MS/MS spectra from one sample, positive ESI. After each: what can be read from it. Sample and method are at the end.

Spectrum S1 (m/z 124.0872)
124.0872 100 precursor
107.0604 2 C6H7N2+ (loss of NH3)
84.0445 12
83.0605 7 C4H7N2+ (loss of C2H3N)
82.0527 2
81.0448 1 C4H5N2+ (loss of C2H5N)
Call: Composition C6H10N3+; not identified further. (p = 0.97). Observed at 421 s.

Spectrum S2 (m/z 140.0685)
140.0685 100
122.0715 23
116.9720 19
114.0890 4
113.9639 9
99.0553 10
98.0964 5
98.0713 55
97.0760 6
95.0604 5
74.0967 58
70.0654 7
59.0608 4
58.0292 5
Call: Low-mass fragments fit 99.0553 C4H7N2O+, 98.0713 C4H8N3+, 95.0604 C5H7N2+, 70.0654 C4H8N+, 59.0608 C2H7N2+, 58.0292 C2H4NO+. Observed at 425 s.

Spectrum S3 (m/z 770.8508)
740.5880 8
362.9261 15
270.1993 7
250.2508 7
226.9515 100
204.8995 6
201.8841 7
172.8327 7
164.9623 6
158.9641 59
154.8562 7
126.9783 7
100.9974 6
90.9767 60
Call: Likely salt cluster ion: C11H11O22Na12+. This scan alone may not settle the call. (p = 0.83). Observed at 420 s.

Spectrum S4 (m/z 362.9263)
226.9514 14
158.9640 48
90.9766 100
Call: Likely salt cluster ion: C5H5O10Na6+. (p = 0.94). Observed at 426 s.

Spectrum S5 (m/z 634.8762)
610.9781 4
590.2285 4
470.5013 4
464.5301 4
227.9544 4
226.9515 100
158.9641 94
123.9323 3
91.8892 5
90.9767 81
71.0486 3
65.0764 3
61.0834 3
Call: Reads as inorganic or metal-containing ion. (p = 0.80). Observed at 424 s.

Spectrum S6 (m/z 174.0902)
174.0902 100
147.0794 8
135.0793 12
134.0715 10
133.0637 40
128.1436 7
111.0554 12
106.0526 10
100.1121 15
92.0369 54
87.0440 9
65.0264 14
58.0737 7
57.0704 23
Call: Neutral losses: HCN to 147.0794. Low-mass fragments fit 134.0715 C7H8N3+, 100.1121 C6H14N+, 57.0704 C4H9+. Observed at 428 s.

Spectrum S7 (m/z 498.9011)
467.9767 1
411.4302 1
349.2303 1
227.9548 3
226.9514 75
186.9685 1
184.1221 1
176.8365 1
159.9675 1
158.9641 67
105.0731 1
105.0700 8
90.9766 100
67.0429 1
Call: Likely salt cluster ion: C7H3O10F6Na6+. (p = 0.96). Observed at 426 s.

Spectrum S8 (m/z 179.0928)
179.0932 8 precursor
140.0687 12 C5H8N4O+•
139.9884 10
139.0983 9
138.1030 8
137.0825 100 C6H9N4+ (loss of C2H2O)
119.0495 9
116.9721 23
113.9639 17
111.9683 19
98.9614 7
95.0605 28 C5H7N2+ (loss of C3H4N2O)
91.8891 11
73.0287 17
Call: Ion formula probably C8H11N4O+. (p = 0.79). Observed at 424 s.

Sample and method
Instrument: Q Exactive
Study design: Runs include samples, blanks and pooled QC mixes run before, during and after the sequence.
Study: Laboratory UC Berkeley Metabolomics
